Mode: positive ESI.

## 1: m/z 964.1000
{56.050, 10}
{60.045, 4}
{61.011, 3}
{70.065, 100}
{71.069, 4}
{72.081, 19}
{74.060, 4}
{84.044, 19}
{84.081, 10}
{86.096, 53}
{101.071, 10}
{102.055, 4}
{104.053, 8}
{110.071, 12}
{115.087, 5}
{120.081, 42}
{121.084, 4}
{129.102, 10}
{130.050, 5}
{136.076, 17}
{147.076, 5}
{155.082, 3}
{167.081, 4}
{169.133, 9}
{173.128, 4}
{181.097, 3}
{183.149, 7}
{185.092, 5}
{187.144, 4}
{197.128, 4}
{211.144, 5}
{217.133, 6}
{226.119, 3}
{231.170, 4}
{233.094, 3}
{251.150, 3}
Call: Small ions: 169.133 C9H17N2O+, 136.076 C8H10NO+, 130.050 C5H8NO3+, 129.102 C6H13N2O+, 120.081 C8H10N+, 110.071 C5H8N3+, 101.071 C4H9N2O+, 86.096 C5H12N+, 84.081 C5H10N+, 84.044 C4H6NO+, 72.081 C4H10N+, 70.065 C4H8N+, 56.050 C3H6N+. Commonly read as 136.076 (tyrosine immonium), 120.081 (phenylalanine immonium), 86.096 (leucine or isoleucine immonium), though other structures fit. Retention time: 5.7 min.

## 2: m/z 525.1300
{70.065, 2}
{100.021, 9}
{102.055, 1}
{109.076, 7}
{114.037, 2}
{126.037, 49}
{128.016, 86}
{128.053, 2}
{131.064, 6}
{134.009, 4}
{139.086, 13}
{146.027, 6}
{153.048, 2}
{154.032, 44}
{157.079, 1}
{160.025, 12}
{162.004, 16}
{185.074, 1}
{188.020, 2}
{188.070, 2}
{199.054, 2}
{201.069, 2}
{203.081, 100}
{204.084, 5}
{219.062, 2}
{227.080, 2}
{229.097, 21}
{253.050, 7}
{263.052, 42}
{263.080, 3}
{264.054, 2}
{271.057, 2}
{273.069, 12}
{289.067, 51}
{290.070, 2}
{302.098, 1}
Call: C22H29N4O5S3+; most likely C22H28N4O5S3 as [M+H]+. No structure assigned. Retention time: 5.7 min.
Assigned peaks: 100.021 C4H6NS+ | 109.076 C6H9N2+ | 126.037 C6H8NS+ | 128.016 C5H6NOS+ | 131.064 C5H11N2S+ | 139.086 C7H11N2O+ | 146.027 C5H8NO2S+ | 154.032 C7H8NOS+ | 162.004 C5H8NOS2+ | 203.081 C11H11N2O2+ | 253.050 C15H9O4+

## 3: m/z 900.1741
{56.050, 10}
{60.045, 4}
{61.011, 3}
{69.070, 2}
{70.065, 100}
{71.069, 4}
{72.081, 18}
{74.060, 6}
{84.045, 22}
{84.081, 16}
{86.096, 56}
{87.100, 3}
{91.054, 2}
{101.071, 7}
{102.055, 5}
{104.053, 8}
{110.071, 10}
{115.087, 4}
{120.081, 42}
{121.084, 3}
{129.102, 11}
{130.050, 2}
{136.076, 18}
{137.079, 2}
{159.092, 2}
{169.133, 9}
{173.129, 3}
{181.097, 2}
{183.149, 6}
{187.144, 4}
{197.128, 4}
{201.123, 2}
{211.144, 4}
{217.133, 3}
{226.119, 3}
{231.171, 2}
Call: Small ions: 169.133 C9H17N2O+, 136.076 C8H10NO+, 129.102 C6H13N2O+, 120.081 C8H10N+, 110.071 C5H8N3+, 101.071 C4H9N2O+, 86.096 C5H12N+, 84.081 C5H10N+, 84.045 C4H6NO+, 74.060 C3H8NO+, 72.081 C4H10N+, 70.065 C4H8N+, 56.050 C3H6N+. Commonly read as 136.076 (tyrosine immonium), 120.081 (phenylalanine immonium), 86.096 (leucine or isoleucine immonium), though other structures fit. Retention time: 5.8 min.

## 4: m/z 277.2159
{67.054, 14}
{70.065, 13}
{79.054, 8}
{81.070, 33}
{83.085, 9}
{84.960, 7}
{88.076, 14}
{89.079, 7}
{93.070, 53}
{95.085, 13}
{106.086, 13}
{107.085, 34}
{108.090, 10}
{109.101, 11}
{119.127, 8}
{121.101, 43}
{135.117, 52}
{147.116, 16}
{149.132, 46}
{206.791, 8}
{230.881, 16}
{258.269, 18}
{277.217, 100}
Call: Small ions: 149.132 C11H17+, 147.116 C11H15+, 135.117 C10H15+, 121.101 C9H13+, 109.101 C8H13+, 107.085 C8H11+, 95.085 C7H11+, 93.070 C7H9+, 83.085 C6H11+, 81.070 C6H9+, 79.054 C6H7+, 70.065 C4H8N+, 67.054 C5H7+. Commonly read as 70.065 (proline immonium), though other structures fit. Retention time: 5.8 min.

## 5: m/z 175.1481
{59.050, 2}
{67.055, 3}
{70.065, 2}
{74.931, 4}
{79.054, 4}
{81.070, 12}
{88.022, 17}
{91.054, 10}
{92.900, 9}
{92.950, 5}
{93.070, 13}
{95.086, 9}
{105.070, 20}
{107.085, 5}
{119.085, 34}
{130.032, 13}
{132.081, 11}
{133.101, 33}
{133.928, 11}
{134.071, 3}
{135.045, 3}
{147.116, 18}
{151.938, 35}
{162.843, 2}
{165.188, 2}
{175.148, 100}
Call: Composition C13H19+; not identified further. May be an in-source fragment. Retention time: 5.9 min.
Assigned peaks: 67.055 C5H7+ | 79.054 C6H7+ | 81.070 C6H9+ | 91.054 C7H7+ | 93.070 C7H9+ | 95.086 C7H11+ | 105.070 C8H9+ | 107.085 C8H11+ | 119.085 C9H11+ | 133.101 C10H13+ | 147.116 C11H15+ | 175.148 precursor

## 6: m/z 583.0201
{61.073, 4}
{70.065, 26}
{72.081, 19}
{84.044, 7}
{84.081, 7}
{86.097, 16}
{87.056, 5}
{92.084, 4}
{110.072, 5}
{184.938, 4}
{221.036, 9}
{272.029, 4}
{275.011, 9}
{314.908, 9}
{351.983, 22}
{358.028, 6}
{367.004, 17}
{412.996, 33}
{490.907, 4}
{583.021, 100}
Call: Small ions: 87.056 C3H7N2O+, 86.097 C5H12N+, 84.081 C5H10N+, 84.044 C4H6NO+, 72.081 C4H10N+, 70.065 C4H8N+. Commonly read as 86.097 (leucine or isoleucine immonium), 84.081 (lysine or pipecolate immonium), 84.044 (glutamate or glutamine fragment), though other structures fit. Retention time: 5.9 min.

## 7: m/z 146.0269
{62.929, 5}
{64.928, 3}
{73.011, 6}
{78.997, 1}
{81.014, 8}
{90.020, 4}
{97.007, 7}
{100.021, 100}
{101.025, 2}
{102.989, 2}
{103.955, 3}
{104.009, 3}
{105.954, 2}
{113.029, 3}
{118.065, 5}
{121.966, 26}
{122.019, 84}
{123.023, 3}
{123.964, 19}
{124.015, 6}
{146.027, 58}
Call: C5H8NO2S+; most likely C5H7NO2S as [M+H]+. No structure assigned. Retention time: 5.9 min.

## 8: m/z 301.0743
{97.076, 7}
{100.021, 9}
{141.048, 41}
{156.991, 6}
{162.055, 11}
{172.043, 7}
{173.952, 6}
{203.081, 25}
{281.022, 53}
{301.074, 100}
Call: Tentative composition C18H15NaOP+. Another ion of the same compound would help confirm this. Retention time: 5.9 min.

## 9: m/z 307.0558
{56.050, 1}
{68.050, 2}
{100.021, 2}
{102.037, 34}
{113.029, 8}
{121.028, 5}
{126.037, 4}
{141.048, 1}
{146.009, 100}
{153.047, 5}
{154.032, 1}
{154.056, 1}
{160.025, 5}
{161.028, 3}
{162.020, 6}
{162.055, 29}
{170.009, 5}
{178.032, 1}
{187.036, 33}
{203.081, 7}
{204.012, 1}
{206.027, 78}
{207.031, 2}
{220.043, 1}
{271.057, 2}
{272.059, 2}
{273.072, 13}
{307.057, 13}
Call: Tentative composition C14H15N2O2S2+. Retention time: 5.9 min.
Assigned peaks: 102.037 C4H8NS+ | 121.028 C7H5O2+ | 146.009 C5H8NS2+ | 153.047 C7H9N2S+ | 160.025 C6H10NS2+ | 162.055 C9H8NO2+ | 170.009 C7H8NS2+ | 187.036 C7H11N2S2+ | 203.081 C11H11N2O2+ | 206.027 C10H8NO2S+ | 307.057 precursor

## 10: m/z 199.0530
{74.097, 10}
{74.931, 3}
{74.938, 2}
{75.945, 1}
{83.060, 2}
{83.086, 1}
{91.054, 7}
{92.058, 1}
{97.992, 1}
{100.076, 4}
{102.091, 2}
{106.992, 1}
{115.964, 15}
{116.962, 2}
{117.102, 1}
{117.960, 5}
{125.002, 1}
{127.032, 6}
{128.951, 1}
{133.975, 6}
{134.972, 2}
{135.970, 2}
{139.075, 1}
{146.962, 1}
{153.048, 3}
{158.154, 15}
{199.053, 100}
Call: Losses from the precursor: CH2O2 to 153.048. Small ions: 100.076 C5H10NO+, 91.054 C7H7+, 83.060 C4H7N2+. Commonly read as 91.054 (benzyl or tropylium), though other structures fit. Retention time: 5.9 min.

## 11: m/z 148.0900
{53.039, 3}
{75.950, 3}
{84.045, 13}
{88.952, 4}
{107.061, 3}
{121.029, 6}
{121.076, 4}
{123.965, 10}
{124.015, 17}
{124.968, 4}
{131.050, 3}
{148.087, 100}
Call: No annotation. Retention time: 6.0 min.

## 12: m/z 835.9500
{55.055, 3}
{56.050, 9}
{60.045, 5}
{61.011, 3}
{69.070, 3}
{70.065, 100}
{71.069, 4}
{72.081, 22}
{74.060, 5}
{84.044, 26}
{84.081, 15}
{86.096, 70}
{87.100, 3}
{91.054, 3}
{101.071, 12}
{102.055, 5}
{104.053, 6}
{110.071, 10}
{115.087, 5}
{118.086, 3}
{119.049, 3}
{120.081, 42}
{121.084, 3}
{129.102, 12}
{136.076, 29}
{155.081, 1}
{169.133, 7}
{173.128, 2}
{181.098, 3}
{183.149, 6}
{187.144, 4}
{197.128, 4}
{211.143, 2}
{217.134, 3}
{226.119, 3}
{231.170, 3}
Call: Small ions: 169.133 C9H17N2O+, 136.076 C8H10NO+, 129.102 C6H13N2O+, 120.081 C8H10N+, 110.071 C5H8N3+, 101.071 C4H9N2O+, 86.096 C5H12N+, 84.081 C5H10N+, 84.044 C4H6NO+, 74.060 C3H8NO+, 72.081 C4H10N+, 70.065 C4H8N+, 56.050 C3H6N+. Commonly read as 136.076 (tyrosine immonium), 120.081 (phenylalanine immonium), 86.096 (leucine or isoleucine immonium), though other structures fit. Retention time: 6.0 min.

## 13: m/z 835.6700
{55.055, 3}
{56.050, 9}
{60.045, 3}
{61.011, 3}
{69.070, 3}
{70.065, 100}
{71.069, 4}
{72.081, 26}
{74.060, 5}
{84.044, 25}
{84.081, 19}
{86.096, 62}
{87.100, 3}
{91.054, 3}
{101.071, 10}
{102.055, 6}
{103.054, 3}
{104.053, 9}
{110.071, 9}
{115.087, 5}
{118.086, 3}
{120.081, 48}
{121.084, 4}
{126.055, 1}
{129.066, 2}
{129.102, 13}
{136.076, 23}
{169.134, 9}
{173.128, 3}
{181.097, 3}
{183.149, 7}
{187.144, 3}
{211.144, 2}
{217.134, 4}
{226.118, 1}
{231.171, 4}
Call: Small ions: 169.134 C9H17N2O+, 136.076 C8H10NO+, 129.102 C6H13N2O+, 120.081 C8H10N+, 110.071 C5H8N3+, 102.055 C4H8NO2+, 101.071 C4H9N2O+, 86.096 C5H12N+, 84.081 C5H10N+, 84.044 C4H6NO+, 74.060 C3H8NO+, 72.081 C4H10N+, 70.065 C4H8N+, 56.050 C3H6N+. Commonly read as 136.076 (tyrosine immonium), 120.081 (phenylalanine immonium), 86.096 (leucine or isoleucine immonium), though other structures fit. Retention time: 6.0 min.

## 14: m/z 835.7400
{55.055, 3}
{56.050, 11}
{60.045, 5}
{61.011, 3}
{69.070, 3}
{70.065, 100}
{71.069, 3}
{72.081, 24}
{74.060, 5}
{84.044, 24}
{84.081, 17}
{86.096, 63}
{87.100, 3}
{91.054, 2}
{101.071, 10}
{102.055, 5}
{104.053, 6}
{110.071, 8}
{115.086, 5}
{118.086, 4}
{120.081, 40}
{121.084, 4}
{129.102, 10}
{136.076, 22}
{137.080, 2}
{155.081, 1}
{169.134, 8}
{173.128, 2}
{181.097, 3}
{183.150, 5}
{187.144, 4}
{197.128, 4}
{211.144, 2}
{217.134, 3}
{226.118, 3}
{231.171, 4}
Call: Small ions: 169.134 C9H17N2O+, 136.076 C8H10NO+, 129.102 C6H13N2O+, 120.081 C8H10N+, 110.071 C5H8N3+, 102.055 C4H8NO2+, 101.071 C4H9N2O+, 86.096 C5H12N+, 84.081 C5H10N+, 84.044 C4H6NO+, 72.081 C4H10N+, 70.065 C4H8N+, 56.050 C3H6N+. Commonly read as 136.076 (tyrosine immonium), 120.081 (phenylalanine immonium), 86.096 (leucine or isoleucine immonium), though other structures fit. Retention time: 6.0 min.

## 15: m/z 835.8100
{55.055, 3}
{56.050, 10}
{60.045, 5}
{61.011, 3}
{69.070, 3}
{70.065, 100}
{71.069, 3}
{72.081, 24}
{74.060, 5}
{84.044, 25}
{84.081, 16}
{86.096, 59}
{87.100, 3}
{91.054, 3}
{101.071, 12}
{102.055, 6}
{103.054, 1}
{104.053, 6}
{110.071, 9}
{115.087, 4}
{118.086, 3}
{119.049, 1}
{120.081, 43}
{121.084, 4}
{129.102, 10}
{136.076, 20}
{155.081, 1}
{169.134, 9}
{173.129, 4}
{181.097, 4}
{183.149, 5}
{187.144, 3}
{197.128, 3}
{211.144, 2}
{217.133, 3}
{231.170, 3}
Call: Small ions: 169.134 C9H17N2O+, 136.076 C8H10NO+, 129.102 C6H13N2O+, 120.081 C8H10N+, 110.071 C5H8N3+, 102.055 C4H8NO2+, 101.071 C4H9N2O+, 86.096 C5H12N+, 84.081 C5H10N+, 84.044 C4H6NO+, 74.060 C3H8NO+, 72.081 C4H10N+, 70.065 C4H8N+, 56.050 C3H6N+. Commonly read as 136.076 (tyrosine immonium), 120.081 (phenylalanine immonium), 86.096 (leucine or isoleucine immonium), though other structures fit. Retention time: 6.1 min.

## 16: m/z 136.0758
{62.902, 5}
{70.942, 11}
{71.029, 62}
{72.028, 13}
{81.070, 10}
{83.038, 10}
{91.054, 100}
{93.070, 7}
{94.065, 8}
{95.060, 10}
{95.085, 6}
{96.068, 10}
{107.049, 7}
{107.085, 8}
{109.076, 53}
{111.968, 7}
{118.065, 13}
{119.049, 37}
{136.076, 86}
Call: Composition C8H10NO+; not identified further. Retention time: 6.2 min.

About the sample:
Source given for the study: food fermentation metagenome
Acquired on: Q Exactive
Preparation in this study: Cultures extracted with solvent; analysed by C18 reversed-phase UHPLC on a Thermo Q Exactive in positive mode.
Method: C18 RP-UHPLC positive, Q Exactive
Project: cheese cultures - Jan 2018
Keywords: cheese, bacteria, fungi, untargeted
MassIVE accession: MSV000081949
